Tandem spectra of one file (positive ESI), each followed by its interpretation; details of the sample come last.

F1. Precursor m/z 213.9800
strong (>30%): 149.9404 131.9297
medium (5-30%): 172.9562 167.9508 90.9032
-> Reads as inorganic or metal-containing ion. Estimated probability 0.80. Elutes at 2.6 min.

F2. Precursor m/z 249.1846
strong (>30%): 249.1846 [precursor] 193.1222 [C12H17O2+]
medium (5-30%): 57.0705 [C4H9+]
weak (<5%): 215.9791 121.0699 118.8859 80.9666 80.0313
-> [M+H]+ of C16H24O2; best candidate, uncertain: 3',5'-Bis(tert-butyl)-4'-hydroxyacetophenone, CC(=O)c1cc(C(C)(C)C)c(O)c(C(C)(C)C)c1. Estimated probability 0.51. Elutes at 2.6 min.
Ranked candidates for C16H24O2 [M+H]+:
  0.51 3',5'-Bis(tert-butyl)-4'-hydroxyacetophenone, CC(=O)c1cc(C(C)(C)C)c(O)c(C(C)(C)C)c1
  0.17 4-tert-butyl-2,2,6,7-tetramethyl-3H-1-benzofuran-5-ol, Cc1c(C)c2c(c(C(C)(C)C)c1O)CC(C)(C)O2
  0.03 3,5-ditert-butyl-2-hydroxy-6-methylbenzaldehyde, Cc1c(C(C)(C)C)cc(C(C)(C)C)c(O)c1C=O
  0.29 something else

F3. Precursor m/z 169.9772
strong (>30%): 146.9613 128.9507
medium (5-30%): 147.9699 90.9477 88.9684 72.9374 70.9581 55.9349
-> Reads as inorganic or metal-containing ion. Estimated probability 0.80. Elutes at 2.7 min.

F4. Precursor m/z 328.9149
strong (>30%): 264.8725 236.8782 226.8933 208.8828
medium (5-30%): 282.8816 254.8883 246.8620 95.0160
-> Reads as inorganic or metal-containing ion. Estimated probability 0.80. Elutes at 2.6 min.

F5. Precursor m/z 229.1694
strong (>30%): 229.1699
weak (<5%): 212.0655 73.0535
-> Tentative composition C15H21N2+. A better scan would help confirm this. Elutes at 2.7 min.

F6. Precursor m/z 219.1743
strong (>30%): 219.1743 [precursor]
medium (5-30%): 203.1433 [C14H19O+] 163.1113 [C11H15O+] 154.9742 136.9636 57.0703 [C4H9+]
weak (<5%): 177.1274 [C12H17O+] 159.1159 [C12H15+] 155.9333 137.9226 135.0800 [C9H11O+] 123.0802 [C8H11O+] 119.0850 [C9H11+] 70.9419
-> C15H23O+; most likely C15H22O as [M+H]+. No structure assigned. Estimated probability 0.86. Elutes at 2.6 min.
Ranked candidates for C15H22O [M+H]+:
  0.22 3,5-Di-tert-butylbenzaldehyde, CC(C)(C)c1cc(C=O)cc(C(C)(C)C)c1
  0.10 C=C1C=C(C(C)(C)C)C(=O)C(C(C)(C)C)=C1
  0.68 something else

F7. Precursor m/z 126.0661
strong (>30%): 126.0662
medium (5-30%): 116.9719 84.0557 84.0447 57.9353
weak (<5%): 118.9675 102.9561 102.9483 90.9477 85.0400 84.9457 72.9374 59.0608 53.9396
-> C5H8N3O+; most likely C5H7N3O as [M+H]+. No structure assigned. Elutes at 2.6 min.

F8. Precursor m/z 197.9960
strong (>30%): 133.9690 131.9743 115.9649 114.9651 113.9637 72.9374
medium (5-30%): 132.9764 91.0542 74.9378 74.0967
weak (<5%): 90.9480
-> Reads as inorganic or metal-containing ion. Estimated probability 0.80. Elutes at 2.6 min.

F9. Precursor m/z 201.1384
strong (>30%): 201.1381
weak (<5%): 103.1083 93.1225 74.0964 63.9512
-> Tentative composition C13H17N2+. Elutes at 2.7 min.

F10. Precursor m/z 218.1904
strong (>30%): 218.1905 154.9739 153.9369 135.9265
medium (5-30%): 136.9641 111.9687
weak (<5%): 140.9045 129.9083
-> Reads as inorganic or metal-containing ion. Estimated probability 0.80. Elutes at 2.7 min.

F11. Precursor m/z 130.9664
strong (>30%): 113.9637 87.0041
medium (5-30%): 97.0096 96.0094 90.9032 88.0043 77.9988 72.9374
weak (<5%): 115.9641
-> Reads as inorganic or metal-containing ion. A better scan would help confirm this. Estimated probability 0.78. Elutes at 2.7 min.

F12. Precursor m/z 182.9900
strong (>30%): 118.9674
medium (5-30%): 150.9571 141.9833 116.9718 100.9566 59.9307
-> Reads as inorganic or metal-containing ion. Estimated probability 0.80. Elutes at 2.7 min.

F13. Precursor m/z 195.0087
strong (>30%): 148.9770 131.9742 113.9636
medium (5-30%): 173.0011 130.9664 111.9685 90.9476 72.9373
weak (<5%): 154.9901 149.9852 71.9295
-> Reads as inorganic or metal-containing ion. Estimated probability 0.80. Elutes at 2.7 min.

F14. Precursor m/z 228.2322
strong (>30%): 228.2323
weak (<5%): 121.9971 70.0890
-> The ion is C14H30NO+. A better scan would help confirm this. Elutes at 2.6 min.

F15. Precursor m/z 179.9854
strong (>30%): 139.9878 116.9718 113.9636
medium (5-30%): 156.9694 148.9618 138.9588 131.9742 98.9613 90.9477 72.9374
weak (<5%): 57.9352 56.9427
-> Reads as iron adduct ion (FeC5H6N3O+). Estimated probability 0.97. Elutes at 2.7 min.

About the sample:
Instrument: Q Exactive
Sample: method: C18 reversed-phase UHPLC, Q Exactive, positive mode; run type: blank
Title: SEED - Rat Cecum
Repository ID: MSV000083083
